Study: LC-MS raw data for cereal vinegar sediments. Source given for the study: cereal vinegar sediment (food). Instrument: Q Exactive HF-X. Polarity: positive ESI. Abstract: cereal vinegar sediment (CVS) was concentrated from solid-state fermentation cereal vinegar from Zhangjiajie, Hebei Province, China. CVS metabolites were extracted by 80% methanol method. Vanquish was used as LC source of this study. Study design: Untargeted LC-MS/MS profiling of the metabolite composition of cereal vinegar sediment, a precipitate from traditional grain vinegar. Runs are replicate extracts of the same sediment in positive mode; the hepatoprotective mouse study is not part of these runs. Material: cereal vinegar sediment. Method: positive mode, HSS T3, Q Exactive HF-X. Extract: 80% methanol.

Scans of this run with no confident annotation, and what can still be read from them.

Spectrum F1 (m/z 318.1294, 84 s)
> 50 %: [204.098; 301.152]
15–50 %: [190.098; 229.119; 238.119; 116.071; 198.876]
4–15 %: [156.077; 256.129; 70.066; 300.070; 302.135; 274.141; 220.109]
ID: C12H20N3O7+; most likely C12H19N3O7 as [M+H]+. No structure assigned. (p = 0.84).
Peak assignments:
- 70.066 C4H8N+
- 116.071 C5H10NO2+
- 156.077 C6H10N3O2+
- 190.098 C10H12N3O+
- 204.098 C7H14N3O4+
- 220.109 C11H14N3O2+
- 229.119 C10H17N2O4+
- 238.119 C11H16N3O3+
- 256.129 C11H18N3O4+
- 274.141 C11H20N3O5+

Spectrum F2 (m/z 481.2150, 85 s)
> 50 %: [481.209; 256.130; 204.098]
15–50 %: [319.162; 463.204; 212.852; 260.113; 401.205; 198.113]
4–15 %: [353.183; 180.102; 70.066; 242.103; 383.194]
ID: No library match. No formula scored well. Fragments with one fitting formula: 70.066 C4H8N+. Possible markers: 70.066 (proline immonium).

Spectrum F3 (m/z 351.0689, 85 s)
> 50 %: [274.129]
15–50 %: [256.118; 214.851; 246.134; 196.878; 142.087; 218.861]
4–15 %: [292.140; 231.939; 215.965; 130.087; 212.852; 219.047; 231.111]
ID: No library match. No formula scored well. Fragments with one fitting formula: 142.087 C7H12NO2+, 130.087 C6H12NO2+.

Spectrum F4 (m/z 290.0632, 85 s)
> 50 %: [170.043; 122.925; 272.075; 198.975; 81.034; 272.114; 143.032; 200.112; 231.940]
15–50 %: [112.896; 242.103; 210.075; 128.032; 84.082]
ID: Composition C9H17KNO7+; not identified further. This ion alone may not settle the call.

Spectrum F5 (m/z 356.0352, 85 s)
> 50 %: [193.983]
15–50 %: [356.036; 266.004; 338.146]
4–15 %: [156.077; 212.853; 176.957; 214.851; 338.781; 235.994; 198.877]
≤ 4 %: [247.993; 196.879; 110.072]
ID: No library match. Formula candidates: C15H15ClNO5S+ (46% of fragment height). Losses from the precursor: C6H10O5 to 193.983.

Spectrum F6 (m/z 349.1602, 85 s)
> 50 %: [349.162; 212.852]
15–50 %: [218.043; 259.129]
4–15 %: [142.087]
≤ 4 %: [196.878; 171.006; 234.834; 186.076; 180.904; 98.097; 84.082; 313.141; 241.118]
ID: Composition C14H25N2O8+; not identified further. This ion alone may not settle the call.

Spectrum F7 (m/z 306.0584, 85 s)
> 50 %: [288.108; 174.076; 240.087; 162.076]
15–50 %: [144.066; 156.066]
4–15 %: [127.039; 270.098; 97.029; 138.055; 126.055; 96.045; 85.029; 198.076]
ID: C9H17KNO8+; most likely C9H17NO8 as [M+K]+. No structure assigned. This ion alone may not settle the call. (p = 0.89).
Peak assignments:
- 85.029 C4H5O2+
- 96.045 C5H6NO+
- 97.029 C5H5O2+
- 126.055 C6H8NO2+
- 127.039 C6H7O3+
- 138.055 C7H8NO2+
- 144.066 C6H10NO3+
- 156.066 C7H10NO3+
- 162.076 C6H12NO4+
- 174.076 C7H12NO4+
- 198.076 C9H12NO4+

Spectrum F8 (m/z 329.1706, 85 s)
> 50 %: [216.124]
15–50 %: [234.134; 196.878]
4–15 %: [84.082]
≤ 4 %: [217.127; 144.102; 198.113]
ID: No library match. Formula candidates: C15H25N2O6+ (61% of fragment height). If right, neutral C15H24N2O6, [M+H]+. Under C15H25N2O6+: fragment formulas: 234.134 C10H20NO5+, 216.124 C10H18NO4+, 84.082 C5H10N+.

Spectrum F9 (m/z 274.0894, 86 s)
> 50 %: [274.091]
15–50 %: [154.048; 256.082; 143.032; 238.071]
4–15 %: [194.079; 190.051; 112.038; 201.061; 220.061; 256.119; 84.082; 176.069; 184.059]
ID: [M+Na]+ of C9H17NO7; probably CC(NC(C=O)C(O)C(O)C(O)CO)C(=O)O or a near isomer. (p = 0.84).
Peak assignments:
- 84.082 C5H10N+
- 112.038 C3H7NNaO2+
- 143.032 C4H8NaO4+
- 154.048 C5H9NNaO3+
- 184.059 C6H11NNaO4+
- 194.079 C8H13NNaO3+
- 274.091 C9H17NNaO7+ (precursor)
Chance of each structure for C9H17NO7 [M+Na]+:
- CC(NC(C=O)C(O)C(O)C(O)CO)C(=O)O: 0.18
- other: 0.82

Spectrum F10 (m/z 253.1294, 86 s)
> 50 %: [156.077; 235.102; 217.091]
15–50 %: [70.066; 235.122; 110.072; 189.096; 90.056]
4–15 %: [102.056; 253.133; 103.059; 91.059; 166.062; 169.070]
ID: Best ion formula, uncertain: C11H17N4O3+. This spectrum alone may not be enough to confirm it. (p = 0.68).
Peak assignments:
- 70.066 C4H8N+
- 90.056 C3H8NO2+
- 102.056 C4H8NO2+
- 110.072 C5H8N3+
- 156.077 C6H10N3O2+
- 166.062 C7H8N3O2+
- 253.133 C11H17N4O3+ (precursor)
Chance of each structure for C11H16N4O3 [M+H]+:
- Pro-His, O=C(O)C(Cc1cnc[nH]1)NC(=O)C1CCCN1: 0.24
- other: 0.76

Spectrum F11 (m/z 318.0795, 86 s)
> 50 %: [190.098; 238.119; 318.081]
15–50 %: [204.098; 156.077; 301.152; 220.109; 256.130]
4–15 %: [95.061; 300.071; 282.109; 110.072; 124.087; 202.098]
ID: Composition C10H17NNaO9+; not identified further. This ion alone may not settle the call. Much of the strong signal is not assigned to this ion.

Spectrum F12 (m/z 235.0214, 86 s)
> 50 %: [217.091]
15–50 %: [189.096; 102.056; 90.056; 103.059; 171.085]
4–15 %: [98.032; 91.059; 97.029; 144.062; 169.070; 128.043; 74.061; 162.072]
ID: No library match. No formula scored well. Fragments with one fitting formula: 102.056 C4H8NO2+, 97.029 C5H5O2+, 90.056 C3H8NO2+.

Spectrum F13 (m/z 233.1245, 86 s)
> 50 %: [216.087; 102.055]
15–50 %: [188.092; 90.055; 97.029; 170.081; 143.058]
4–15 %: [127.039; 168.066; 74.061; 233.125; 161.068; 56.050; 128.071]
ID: Best ion formula, uncertain: C8H17N4O4+. (p = 0.51).
Peak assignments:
- 56.050 C3H6N+
- 74.061 C3H8NO+
- 90.055 C3H8NO2+
- 97.029 C5H5O2+
- 102.055 C4H8NO2+
- 127.039 C6H7O3+
- 128.071 C6H10NO2+
- 143.058 C4H7N4O2+
- 161.068 C4H9N4O3+
- 233.125 C8H17N4O4+ (precursor)

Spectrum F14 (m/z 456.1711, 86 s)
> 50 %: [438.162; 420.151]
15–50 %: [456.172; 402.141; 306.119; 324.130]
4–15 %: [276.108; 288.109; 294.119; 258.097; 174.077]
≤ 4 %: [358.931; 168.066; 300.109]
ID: C17H30NO13+; most likely C17H29NO13 as [M+H]+. No structure assigned. (p = 0.80).
Peak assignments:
- 174.077 C7H12NO4+
- 258.097 C11H16NO6+
- 276.108 C11H18NO7+
- 288.109 C12H18NO7+
- 294.119 C11H20NO8+
- 306.119 C12H20NO8+
- 324.130 C12H22NO9+
- 402.141 C17H24NO10+
- 420.151 C17H26NO11+
- 438.162 C17H28NO12+
- 456.172 C17H30NO13+ (precursor)

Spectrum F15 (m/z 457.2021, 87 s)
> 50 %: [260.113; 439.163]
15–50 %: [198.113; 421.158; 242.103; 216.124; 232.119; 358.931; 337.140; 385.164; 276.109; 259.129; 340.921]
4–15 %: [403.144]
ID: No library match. No formula scored well.

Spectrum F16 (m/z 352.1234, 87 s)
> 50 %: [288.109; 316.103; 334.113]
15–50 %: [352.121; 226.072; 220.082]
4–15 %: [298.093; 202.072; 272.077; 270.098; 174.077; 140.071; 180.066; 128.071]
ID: C13H22NO10+; most likely C13H21NO10 as [M+H]+. No structure assigned. (p = 0.86).
Peak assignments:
- 128.071 C6H10NO2+
- 140.071 C7H10NO2+
- 174.077 C7H12NO4+
- 180.066 C9H10NO3+
- 202.072 C8H12NO5+
- 220.082 C8H14NO6+
- 226.072 C10H12NO5+
- 270.098 C12H16NO6+
- 272.077 C11H14NO7+
- 288.109 C12H18NO7+
- 298.093 C13H16NO7+
- 316.103 C13H18NO8+
- 352.121 C13H22NO10+ (precursor)

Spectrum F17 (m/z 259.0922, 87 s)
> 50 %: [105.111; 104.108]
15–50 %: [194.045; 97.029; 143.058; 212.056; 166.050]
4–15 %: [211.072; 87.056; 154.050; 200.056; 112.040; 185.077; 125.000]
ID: Composition C10H15N2O6+; not identified further. This ion alone may not settle the call. (p = 0.90).
Peak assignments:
- 87.056 C3H7N2O+
- 97.029 C5H5O2+
- 112.040 C5H6NO2+
- 154.050 C7H8NO3+
- 166.050 C8H8NO3+
- 194.045 C9H8NO4+
- 200.056 C8H10NO5+
- 211.072 C9H11N2O4+
- 212.056 C9H10NO5+

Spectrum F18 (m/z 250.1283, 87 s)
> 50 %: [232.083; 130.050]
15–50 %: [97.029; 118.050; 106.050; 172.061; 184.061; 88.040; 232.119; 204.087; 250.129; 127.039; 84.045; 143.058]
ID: C10H20NO6+; most likely C10H19NO6 as [M+H]+. No structure assigned. (p = 0.84).
Peak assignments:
- 84.045 C4H6NO+
- 88.040 C3H6NO2+
- 97.029 C5H5O2+
- 106.050 C3H8NO3+
- 118.050 C4H8NO3+
- 127.039 C6H7O3+
- 130.050 C5H8NO3+
- 172.061 C7H10NO4+
- 184.061 C8H10NO4+
- 204.087 C8H14NO5+
- 232.119 C10H18NO5+
- 250.129 C10H20NO6+ (precursor)

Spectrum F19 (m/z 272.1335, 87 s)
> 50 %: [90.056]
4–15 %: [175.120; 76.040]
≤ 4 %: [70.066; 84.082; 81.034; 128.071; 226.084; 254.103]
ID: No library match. Formula candidates: C9H22NO8+ (66% of fragment height). Fragments with one fitting formula: 90.056 C3H8NO2+, 76.040 C2H6NO2+.

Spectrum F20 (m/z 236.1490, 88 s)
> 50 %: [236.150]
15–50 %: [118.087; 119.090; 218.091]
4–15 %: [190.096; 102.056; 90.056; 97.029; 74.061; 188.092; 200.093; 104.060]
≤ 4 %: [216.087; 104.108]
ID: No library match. No formula scored well. Fragments with one fitting formula: 118.087 C5H12NO2+, 104.108 C5H14NO+, 102.056 C4H8NO2+, 90.056 C3H8NO2+, 74.061 C3H8NO+.

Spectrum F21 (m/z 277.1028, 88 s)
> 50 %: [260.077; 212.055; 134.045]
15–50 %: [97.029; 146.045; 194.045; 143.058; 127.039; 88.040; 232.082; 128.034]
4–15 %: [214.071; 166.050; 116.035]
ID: Composition C10H17N2O7+; not identified further. (p = 0.96).
Peak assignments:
- 88.040 C3H6NO2+
- 97.029 C5H5O2+
- 116.035 C4H6NO3+
- 127.039 C6H7O3+
- 128.034 C5H6NO3+
- 134.045 C4H8NO4+
- 146.045 C5H8NO4+
- 166.050 C8H8NO3+
- 194.045 C9H8NO4+
- 212.055 C9H10NO5+
- 214.071 C9H12NO5+
- 232.082 C9H14NO6+

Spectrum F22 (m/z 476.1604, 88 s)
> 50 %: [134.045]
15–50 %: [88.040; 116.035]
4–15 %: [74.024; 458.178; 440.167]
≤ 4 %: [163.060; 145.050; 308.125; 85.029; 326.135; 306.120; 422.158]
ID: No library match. No formula scored well. Fragments with one fitting formula: 116.035 C4H6NO3+, 88.040 C3H6NO2+, 74.024 C2H4NO2+.

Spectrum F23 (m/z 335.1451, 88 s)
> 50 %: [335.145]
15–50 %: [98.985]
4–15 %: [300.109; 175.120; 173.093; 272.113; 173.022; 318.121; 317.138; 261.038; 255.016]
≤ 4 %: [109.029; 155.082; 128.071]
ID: Best ion formula, uncertain: C13H23N2O8+. This ion alone may not settle the call.

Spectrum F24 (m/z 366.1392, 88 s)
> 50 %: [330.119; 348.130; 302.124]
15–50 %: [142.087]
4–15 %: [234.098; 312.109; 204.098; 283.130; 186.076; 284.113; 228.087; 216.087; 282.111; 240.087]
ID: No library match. No formula scored well. Losses from the precursor: H2O to 348.130, 2 H2O to 330.119, CH2O2 + H2O to 302.124, C5H8O4 to 234.098. Fragments with one fitting formula: 142.087 C7H12NO2+.

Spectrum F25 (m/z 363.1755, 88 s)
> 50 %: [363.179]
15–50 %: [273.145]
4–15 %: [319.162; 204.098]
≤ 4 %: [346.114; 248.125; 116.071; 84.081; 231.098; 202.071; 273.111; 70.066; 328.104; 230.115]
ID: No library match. No formula scored well. Fragments with one fitting formula: 116.071 C5H10NO2+, 84.081 C5H10N+, 70.066 C4H8N+.

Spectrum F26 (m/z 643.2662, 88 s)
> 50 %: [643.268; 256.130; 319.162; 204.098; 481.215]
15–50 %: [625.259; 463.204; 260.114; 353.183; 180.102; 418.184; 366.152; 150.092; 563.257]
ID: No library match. Formula candidates: C24H43N4O16+ (100% of fragment height). Losses from the precursor: H2O to 625.259, C6H10O5 to 481.215, C6H12O6 to 463.204, C12H20O10 to 319.162. Fragments with one fitting formula: 150.092 C9H12NO+.

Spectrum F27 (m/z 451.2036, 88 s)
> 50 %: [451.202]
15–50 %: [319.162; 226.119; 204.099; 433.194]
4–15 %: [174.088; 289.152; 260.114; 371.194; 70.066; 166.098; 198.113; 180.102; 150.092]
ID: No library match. Formula candidates: C17H31N4O10+ (97% of fragment height). If right, neutral C17H30N4O10, [M+H]+. Under C17H31N4O10+: main product ions: 433.194 C17H29N4O9+, 371.194 C16H27N4O6+, 319.162 C12H23N4O6+, 289.152 C11H21N4O5+, 260.114 C11H18NO6+, 226.119 C10H16N3O3+, 204.099 C7H14N3O4+, 198.113 C10H16NO3+, 180.102 C10H14NO2+, 174.088 C6H12N3O3+, 166.098 C8H12N3O+, 150.092 C9H12NO+, 70.066 C4H8N+. Losses from the precursor: H2O to 433.194, C5H8O4 to 319.162, C6H10O5 to 289.152.

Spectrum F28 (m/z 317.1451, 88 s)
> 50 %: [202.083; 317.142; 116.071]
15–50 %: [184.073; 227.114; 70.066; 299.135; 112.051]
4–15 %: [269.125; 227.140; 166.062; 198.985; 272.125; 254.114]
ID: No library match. No formula scored well. Losses from the precursor: H2O to 299.135. Fragments with one fitting formula: 116.071 C5H10NO2+, 112.051 C4H6N3O+, 70.066 C4H8N+. Possible markers: 70.066 (proline immonium).

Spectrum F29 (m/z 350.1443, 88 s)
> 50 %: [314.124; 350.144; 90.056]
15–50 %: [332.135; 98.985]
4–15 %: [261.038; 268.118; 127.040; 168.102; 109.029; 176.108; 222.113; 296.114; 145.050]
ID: Best ion formula, uncertain: C14H24NO9+. (p = 0.72).
Peak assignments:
- 90.056 C3H8NO2+
- 109.029 C6H5O2+
- 127.040 C6H7O3+
- 145.050 C6H9O4+
- 168.102 C9H14NO2+
- 176.108 C11H14NO+
- 222.113 C12H16NO3+
- 268.118 C13H18NO5+
- 296.114 C14H18NO6+
- 314.124 C14H20NO7+
- 332.135 C14H22NO8+
- 350.144 C14H24NO9+ (precursor)
